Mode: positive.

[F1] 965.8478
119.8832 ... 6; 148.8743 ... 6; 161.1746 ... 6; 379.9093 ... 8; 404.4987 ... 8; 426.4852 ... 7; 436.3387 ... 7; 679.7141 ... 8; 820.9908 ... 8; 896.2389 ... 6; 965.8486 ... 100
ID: Ion formula C61H114NaO6+; adduct and structure open. This ion alone may not settle the call.

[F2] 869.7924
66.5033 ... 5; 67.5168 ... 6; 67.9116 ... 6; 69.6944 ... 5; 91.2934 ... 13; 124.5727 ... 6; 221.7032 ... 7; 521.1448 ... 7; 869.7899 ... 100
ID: Ion formula C55H106NaO5+; adduct and structure open. This ion alone may not settle the call.

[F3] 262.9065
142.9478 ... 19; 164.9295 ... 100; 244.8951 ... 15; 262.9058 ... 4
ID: Likely inorganic or metal-containing ion. Confidence 0.80.

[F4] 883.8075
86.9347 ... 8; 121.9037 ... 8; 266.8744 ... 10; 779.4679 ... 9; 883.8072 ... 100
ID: Ion formula C56H108NaO5+; adduct and structure open. This ion alone may not settle the call.

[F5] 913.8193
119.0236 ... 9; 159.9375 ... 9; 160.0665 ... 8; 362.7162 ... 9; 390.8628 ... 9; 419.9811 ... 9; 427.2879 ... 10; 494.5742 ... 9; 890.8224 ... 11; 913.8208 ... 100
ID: Best ion formula, uncertain: C57H110NaO6+.

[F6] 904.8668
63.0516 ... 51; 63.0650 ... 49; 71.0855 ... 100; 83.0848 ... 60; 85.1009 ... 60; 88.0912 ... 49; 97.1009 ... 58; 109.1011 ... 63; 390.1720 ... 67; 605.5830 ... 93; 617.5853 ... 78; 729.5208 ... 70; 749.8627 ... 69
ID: Best ion formula, uncertain: C58H114NO5+.
Assigned peaks: m/z 617.5853 C41H77O3+; m/z 605.5830 C40H77O3+; m/z 109.1011 C8H13+; m/z 97.1009 C7H13+; m/z 85.1009 C6H13+; m/z 83.0848 C6H11+; m/z 71.0855 C5H11+

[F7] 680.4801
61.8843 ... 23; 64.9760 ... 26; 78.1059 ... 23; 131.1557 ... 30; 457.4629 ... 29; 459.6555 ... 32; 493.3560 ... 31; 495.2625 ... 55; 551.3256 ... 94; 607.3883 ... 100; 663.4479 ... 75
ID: Best ion formula, uncertain: C42H67NO4P+. Confidence 0.65.
Assigned peaks: m/z 607.3883 C38H56O4P+; m/z 551.3256 C34H48O4P+; m/z 495.2625 C30H40O4P+; m/z 457.4629 C32H59N+•

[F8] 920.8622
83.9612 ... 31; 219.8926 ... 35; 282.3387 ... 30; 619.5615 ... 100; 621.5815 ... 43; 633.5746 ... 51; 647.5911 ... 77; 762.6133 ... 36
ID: Likely formula C58H110O6 ([M+NH4]+, ion C58H114NO6+).

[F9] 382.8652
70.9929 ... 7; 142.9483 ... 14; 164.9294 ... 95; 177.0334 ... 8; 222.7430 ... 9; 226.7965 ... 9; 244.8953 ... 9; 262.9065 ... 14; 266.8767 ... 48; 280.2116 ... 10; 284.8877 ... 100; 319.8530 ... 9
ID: Likely inorganic or metal-containing ion. Confidence 0.80.

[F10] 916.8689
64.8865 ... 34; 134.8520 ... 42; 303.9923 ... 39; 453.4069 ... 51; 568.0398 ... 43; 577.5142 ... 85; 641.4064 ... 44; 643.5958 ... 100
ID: Best ion formula, uncertain: C59H114NO5+.

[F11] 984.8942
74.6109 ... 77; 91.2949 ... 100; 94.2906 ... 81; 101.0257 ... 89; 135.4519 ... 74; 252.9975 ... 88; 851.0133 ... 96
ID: Best ion formula, uncertain: C63H118NO6+. Much of the strong signal is not assigned to this ion.

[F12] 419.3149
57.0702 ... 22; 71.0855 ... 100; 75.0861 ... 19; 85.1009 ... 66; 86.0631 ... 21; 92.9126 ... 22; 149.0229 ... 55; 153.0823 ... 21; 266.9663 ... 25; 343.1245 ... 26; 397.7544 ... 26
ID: Likely formula C26H42O4 ([M+H]+, ion C26H43O4+). A better scan would help confirm this. Confidence 0.92.
Assigned peaks: m/z 149.0229 C8H5O3+; m/z 85.1009 C6H13+; m/z 71.0855 C5H11+; m/z 57.0702 C4H9+
Chance of each structure for C26H42O4 [M+H]+: Diisononyl phthalate, CC(C)CCCCCCOC(=O)c1ccccc1C(=O)OCCCCCCC(C)C 27%; Maxacalcitol, C=C1C(=CC=C2CCCC3(C)C2CCC3C(C)OCCC(C)(C)O)CC(O)CC1O 21%; Bis(3,5,5-trimethylhexyl) phthalate, CC(CCOC(=O)c1ccccc1C(=O)OCCC(C)CC(C)(C)C)CC(C)(C)C 8%; Dinonyl phthalate, CCCCCCCCCOC(=O)c1ccccc1C(=O)OCCCCCCCCC 6%; CC(C)CCCCCCCOC(=O)c1ccccc1C(=O)OCCCCCC(C)C 3%; none of these 35%

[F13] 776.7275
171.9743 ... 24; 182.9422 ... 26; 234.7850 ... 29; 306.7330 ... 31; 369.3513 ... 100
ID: Likely the lipid CE 26:3 (C53H90O2, [M+NH4]+). Much of the strong signal is not assigned to this ion.

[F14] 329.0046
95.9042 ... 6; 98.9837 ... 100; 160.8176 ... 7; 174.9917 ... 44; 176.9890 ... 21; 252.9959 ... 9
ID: Best ion formula, uncertain: C9H19Cl3O4P+. The selected precursor is its M+2 isotope peak. Confidence 0.77.

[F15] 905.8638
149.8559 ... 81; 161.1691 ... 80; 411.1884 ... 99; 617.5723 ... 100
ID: Best ion formula, uncertain: C57H113N2O5+. This ion alone may not settle the call.

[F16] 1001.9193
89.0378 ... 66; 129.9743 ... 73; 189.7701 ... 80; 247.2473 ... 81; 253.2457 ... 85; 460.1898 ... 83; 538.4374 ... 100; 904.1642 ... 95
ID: Ion formula C63H121N2O6+; adduct and structure open. This ion alone may not settle the call. Much of the strong signal is not assigned to this ion.

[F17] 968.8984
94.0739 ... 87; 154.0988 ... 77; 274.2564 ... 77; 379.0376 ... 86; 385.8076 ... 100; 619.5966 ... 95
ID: Best ion formula, uncertain: C63H118NO5+. This ion alone may not settle the call.

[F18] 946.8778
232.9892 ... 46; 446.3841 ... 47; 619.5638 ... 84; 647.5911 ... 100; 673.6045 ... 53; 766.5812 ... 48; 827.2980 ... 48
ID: Best ion formula, uncertain: C60H116NO6+.

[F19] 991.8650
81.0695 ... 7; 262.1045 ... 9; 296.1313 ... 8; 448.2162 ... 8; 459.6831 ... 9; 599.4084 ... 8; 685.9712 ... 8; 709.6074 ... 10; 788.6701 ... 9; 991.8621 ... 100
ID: A weak lead: HexCer 54:4;O2, C60H111NO8, [M+NH4]+.

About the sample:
Sample origin: Homo sapiens
Instrument: Thermo Q Exactive Orbitrap
This injection: genotype: THEM6 overexpression; strain: CWR22res; material: prostate cancer cells; extract: butanol-methanol 1:1; condition: CWR22res_T6_OE; chromatography: Reversed phase; Acquity CSH C18 (100 x 2.1mm, 1.7um)
Data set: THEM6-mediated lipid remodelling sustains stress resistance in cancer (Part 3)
